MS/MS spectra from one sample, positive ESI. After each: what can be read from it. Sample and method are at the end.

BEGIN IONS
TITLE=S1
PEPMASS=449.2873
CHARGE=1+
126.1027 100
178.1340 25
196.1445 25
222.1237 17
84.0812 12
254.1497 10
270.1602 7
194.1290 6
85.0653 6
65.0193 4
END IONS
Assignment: Low-mass fragments fit 85.0653 C5H9O+, 84.0812 C5H10N+. Formula: undetermined. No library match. Elutes at 1.7 min.

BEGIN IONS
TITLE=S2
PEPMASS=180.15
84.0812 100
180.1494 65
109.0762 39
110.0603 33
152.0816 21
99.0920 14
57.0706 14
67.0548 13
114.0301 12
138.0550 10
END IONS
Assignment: Low-mass fragments fit 109.0762 C6H9N2+, 99.0920 C5H11N2+, 84.0812 C5H10N+, 67.0548 C5H7+, 57.0706 C4H9+. Often a marker: 84.0812 (lysine or pipecolate immonium); isomers are possible. Formula: undetermined. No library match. Elutes at 1.8 min.

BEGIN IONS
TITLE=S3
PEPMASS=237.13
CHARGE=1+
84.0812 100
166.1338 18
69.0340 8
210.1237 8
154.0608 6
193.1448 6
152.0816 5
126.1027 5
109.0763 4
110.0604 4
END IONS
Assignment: Low-mass fragments fit 166.1338 C9H16N3+, 69.0340 C4H5O+. Formula: undetermined. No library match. Elutes at 1.8 min.

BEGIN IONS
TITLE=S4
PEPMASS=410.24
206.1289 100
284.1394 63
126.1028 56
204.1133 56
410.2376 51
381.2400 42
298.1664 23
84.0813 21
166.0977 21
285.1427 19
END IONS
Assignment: Low-mass fragments fit 166.0977 C8H12N3O+, 84.0813 C5H10N+. Often a marker: 84.0813 (lysine or pipecolate immonium); isomers are possible. Formula: undetermined. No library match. Elutes at 1.6 min.

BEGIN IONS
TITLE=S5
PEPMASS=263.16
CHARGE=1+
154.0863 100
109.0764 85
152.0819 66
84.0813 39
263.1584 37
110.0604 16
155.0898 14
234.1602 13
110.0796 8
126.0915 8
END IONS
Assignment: Low-mass fragments fit 152.0819 C7H10N3O+, 109.0764 C6H9N2+, 84.0813 C5H10N+. Often a marker: 84.0813 (lysine or pipecolate immonium); isomers are possible. Formula: undetermined. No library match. Elutes at 1.6 min.

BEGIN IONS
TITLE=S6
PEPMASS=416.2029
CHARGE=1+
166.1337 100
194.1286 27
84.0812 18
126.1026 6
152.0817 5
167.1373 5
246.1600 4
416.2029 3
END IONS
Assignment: Low-mass fragments fit 166.1337 C9H16N3+, 84.0812 C5H10N+. Often a marker: 84.0812 (lysine or pipecolate immonium); isomers are possible. Formula: undetermined. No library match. Elutes at 1.8 min.

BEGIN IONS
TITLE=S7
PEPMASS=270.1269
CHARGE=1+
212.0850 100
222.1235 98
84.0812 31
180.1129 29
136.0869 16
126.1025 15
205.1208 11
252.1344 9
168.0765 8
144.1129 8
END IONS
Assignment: Low-mass fragments fit 168.0765 C7H10N3O2+, 144.1129 C6H14N3O+, 136.0869 C7H10N3+, 84.0812 C5H10N+. Often a marker: 84.0812 (lysine or pipecolate immonium); isomers are possible. Formula: undetermined. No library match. Elutes at 1.6 min.

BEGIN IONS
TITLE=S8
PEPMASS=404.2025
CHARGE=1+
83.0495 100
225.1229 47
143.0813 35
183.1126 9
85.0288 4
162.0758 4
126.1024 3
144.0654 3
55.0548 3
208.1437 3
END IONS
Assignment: Low-mass fragments fit 143.0813 C6H11N2O2+, 83.0495 C5H7O+. Formula: undetermined. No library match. Elutes at 1.7 min.

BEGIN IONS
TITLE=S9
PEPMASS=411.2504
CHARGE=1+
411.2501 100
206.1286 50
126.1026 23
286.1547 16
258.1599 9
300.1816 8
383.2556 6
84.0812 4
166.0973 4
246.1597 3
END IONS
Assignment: Possibly a dimer of the ion at 206.1286. Low-mass fragments fit 166.0973 C8H12N3O+, 84.0812 C5H10N+. Formula: undetermined. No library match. Elutes at 1.9 min.

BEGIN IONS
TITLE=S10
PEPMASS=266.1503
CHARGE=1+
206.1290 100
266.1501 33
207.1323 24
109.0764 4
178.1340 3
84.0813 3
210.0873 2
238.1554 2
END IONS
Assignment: Formula: undetermined. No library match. Elutes at 1.9 min.

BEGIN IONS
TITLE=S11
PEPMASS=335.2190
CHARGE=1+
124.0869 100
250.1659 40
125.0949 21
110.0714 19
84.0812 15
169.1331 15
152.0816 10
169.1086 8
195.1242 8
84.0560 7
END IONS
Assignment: Low-mass fragments fit 169.1086 C7H13N4O+, 152.0816 C7H10N3O+, 124.0869 C6H10N3+, 110.0714 C5H8N3+, 84.0812 C5H10N+. Often a marker: 110.0714 (histidine immonium), 84.0812 (lysine or pipecolate immonium); isomers are possible. Formula: undetermined. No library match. Elutes at 1.8 min.

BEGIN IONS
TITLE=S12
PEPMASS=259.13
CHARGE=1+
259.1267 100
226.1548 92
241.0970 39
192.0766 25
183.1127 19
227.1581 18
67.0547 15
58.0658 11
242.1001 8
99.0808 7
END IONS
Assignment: Low-mass fragments fit 99.0808 C6H11O+, 67.0547 C5H7+, 58.0658 C3H8N+. Formula: undetermined. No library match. Elutes at 1.7 min.

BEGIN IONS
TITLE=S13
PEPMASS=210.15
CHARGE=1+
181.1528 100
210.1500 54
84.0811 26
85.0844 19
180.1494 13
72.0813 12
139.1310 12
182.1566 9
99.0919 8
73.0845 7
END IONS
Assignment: Low-mass fragments fit 84.0811 C5H10N+, 72.0813 C4H10N+. Often a marker: 84.0811 (lysine or pipecolate immonium); isomers are possible. Formula: undetermined. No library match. Elutes at 1.8 min.

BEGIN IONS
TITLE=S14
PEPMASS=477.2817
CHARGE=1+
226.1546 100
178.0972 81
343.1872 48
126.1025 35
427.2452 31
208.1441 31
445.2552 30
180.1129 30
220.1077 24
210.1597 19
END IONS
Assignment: Formula: undetermined. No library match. Elutes at 1.8 min.

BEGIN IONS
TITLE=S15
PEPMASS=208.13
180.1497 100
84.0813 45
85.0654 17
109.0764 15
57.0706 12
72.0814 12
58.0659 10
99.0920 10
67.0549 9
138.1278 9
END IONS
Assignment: Low-mass fragments fit 138.1278 C9H16N+, 99.0920 C5H11N2+, 85.0654 C5H9O+, 84.0813 C5H10N+, 72.0814 C4H10N+, 67.0549 C5H7+, 58.0659 C3H8N+, 57.0706 C4H9+. Often a marker: 84.0813 (lysine or pipecolate immonium); isomers are possible. Formula: undetermined. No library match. Elutes at 1.9 min.

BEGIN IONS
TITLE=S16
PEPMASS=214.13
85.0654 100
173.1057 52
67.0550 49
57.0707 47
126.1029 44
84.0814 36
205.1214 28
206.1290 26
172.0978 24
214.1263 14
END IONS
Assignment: Formula: undetermined. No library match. Elutes at 1.6 min.

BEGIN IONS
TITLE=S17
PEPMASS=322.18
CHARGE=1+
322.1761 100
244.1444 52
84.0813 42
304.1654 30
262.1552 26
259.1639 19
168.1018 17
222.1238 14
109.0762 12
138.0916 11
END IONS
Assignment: Low-mass fragments fit 138.0916 C8H12NO+, 109.0762 C6H9N2+, 84.0813 C5H10N+. Often a marker: 84.0813 (lysine or pipecolate immonium); isomers are possible. Formula: undetermined. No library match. Elutes at 1.9 min.

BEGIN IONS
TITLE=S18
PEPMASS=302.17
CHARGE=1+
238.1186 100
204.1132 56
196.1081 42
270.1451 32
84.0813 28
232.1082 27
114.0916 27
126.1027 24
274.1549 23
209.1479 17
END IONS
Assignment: Low-mass fragments fit 114.0916 C6H12NO+, 84.0813 C5H10N+. Often a marker: 84.0813 (lysine or pipecolate immonium); isomers are possible. Formula: undetermined. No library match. Elutes at 1.9 min.

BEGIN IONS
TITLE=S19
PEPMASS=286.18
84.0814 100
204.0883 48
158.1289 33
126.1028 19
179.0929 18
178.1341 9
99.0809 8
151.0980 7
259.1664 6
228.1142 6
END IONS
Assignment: Low-mass fragments fit 151.0980 C7H11N4+, 99.0809 C6H11O+, 84.0814 C5H10N+. Often a marker: 84.0814 (lysine or pipecolate immonium); isomers are possible. Formula: undetermined. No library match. Elutes at 1.9 min.

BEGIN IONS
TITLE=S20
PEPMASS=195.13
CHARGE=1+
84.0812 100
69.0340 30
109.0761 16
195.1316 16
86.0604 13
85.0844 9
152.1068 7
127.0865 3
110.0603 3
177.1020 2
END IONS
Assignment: Formula: undetermined. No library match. Elutes at 1.6 min.

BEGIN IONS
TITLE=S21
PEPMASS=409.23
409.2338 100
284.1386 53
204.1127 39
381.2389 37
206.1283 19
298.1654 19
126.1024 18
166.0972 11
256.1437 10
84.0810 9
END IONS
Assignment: Low-mass fragments fit 166.0972 C8H12N3O+, 84.0810 C5H10N+. Often a marker: 84.0810 (lysine or pipecolate immonium); isomers are possible. Formula: undetermined. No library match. Elutes at 1.6 min.

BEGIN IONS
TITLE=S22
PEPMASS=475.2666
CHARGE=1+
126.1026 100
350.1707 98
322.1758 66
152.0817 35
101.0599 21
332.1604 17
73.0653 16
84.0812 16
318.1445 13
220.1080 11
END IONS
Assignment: Low-mass fragments fit 152.0817 C7H10N3O+, 101.0599 C5H9O2+, 84.0812 C5H10N+, 73.0653 C4H9O+. Often a marker: 84.0812 (lysine or pipecolate immonium); isomers are possible. Formula: undetermined. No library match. Elutes at 1.7 min.

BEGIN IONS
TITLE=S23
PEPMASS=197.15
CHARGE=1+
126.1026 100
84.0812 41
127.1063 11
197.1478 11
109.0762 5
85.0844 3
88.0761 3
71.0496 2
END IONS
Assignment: Formula: undetermined. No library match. Elutes at 1.7 min.

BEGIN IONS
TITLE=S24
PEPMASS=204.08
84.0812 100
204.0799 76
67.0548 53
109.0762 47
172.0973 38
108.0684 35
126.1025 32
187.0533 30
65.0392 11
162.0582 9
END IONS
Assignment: Low-mass fragments fit 109.0762 C6H9N2+, 84.0812 C5H10N+, 67.0548 C5H7+, 65.0392 C5H5+. Often a marker: 84.0812 (lysine or pipecolate immonium); isomers are possible. Formula: undetermined. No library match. Elutes at 1.7 min.

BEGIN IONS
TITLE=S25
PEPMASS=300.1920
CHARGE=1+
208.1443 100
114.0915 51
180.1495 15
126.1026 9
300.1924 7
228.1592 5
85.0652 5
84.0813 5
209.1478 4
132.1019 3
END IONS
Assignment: Low-mass fragments fit 114.0915 C6H12NO+. Formula: undetermined. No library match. Elutes at 1.9 min.

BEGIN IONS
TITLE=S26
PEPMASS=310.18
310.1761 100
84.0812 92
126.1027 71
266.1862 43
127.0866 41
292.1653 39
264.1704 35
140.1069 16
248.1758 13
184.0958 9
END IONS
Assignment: Low-mass fragments fit 84.0812 C5H10N+. Often a marker: 84.0812 (lysine or pipecolate immonium); isomers are possible. Formula: undetermined. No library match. Elutes at 1.8 min.

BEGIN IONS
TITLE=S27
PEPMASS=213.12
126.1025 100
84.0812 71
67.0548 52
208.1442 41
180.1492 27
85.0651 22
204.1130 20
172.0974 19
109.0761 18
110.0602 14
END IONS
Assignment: Low-mass fragments fit 85.0651 C5H9O+, 84.0812 C5H10N+. Often a marker: 84.0812 (lysine or pipecolate immonium); isomers are possible. Formula: undetermined. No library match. Elutes at 1.8 min.

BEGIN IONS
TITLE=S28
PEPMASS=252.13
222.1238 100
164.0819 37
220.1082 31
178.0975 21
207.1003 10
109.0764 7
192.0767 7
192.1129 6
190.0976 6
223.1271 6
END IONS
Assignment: Low-mass fragments fit 109.0764 C6H9N2+. Formula: undetermined. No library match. Elutes at 1.6 min.

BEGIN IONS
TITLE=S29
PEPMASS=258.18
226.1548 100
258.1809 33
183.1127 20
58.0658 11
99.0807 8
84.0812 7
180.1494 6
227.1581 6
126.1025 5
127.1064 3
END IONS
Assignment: Low-mass fragments fit 99.0807 C6H11O+, 84.0812 C5H10N+, 58.0658 C3H8N+. Formula: undetermined. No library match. Elutes at 1.8 min.

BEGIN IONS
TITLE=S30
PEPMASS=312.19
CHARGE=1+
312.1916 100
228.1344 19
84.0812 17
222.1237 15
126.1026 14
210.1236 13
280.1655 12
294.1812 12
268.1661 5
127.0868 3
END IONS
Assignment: Low-mass fragments fit 127.0868 C6H11N2O+, 84.0812 C5H10N+. Often a marker: 84.0812 (lysine or pipecolate immonium); isomers are possible. Formula: undetermined. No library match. Elutes at 1.8 min.

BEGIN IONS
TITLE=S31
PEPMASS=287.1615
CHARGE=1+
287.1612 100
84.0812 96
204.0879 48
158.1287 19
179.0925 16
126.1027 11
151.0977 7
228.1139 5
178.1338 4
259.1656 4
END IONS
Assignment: Low-mass fragments fit 158.1287 C7H16N3O+, 84.0812 C5H10N+. Often a marker: 84.0812 (lysine or pipecolate immonium); isomers are possible. Formula: undetermined. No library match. Elutes at 1.8 min.

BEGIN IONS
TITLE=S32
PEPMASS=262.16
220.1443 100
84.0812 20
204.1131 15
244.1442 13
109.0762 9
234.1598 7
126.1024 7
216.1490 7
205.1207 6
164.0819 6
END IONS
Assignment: Low-mass fragments fit 84.0812 C5H10N+. Often a marker: 84.0812 (lysine or pipecolate immonium); isomers are possible. Formula: undetermined. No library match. Elutes at 1.9 min.

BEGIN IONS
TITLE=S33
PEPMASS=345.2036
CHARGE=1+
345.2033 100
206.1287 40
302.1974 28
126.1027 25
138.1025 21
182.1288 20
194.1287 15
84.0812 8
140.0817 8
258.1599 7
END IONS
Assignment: Low-mass fragments fit 140.0817 C6H10N3O+, 138.1025 C7H12N3+, 84.0812 C5H10N+. Often a marker: 84.0812 (lysine or pipecolate immonium); isomers are possible. Formula: undetermined. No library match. Elutes at 1.9 min.

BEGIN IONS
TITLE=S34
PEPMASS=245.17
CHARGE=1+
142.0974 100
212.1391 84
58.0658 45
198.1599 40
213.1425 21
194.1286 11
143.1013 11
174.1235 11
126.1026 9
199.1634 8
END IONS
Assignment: Low-mass fragments fit 174.1235 C7H16N3O2+, 142.0974 C6H12N3O+, 58.0658 C3H8N+. Formula: undetermined. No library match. Elutes at 1.7 min.

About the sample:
Organism or sample type: Euphorbiaceae
Acquired on: Q-Exactive Plus
Preparation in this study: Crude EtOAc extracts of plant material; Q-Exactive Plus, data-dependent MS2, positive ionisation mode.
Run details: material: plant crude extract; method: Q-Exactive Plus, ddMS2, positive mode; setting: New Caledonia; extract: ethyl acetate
Data set: New Caledonian Euphorbiaceae part1
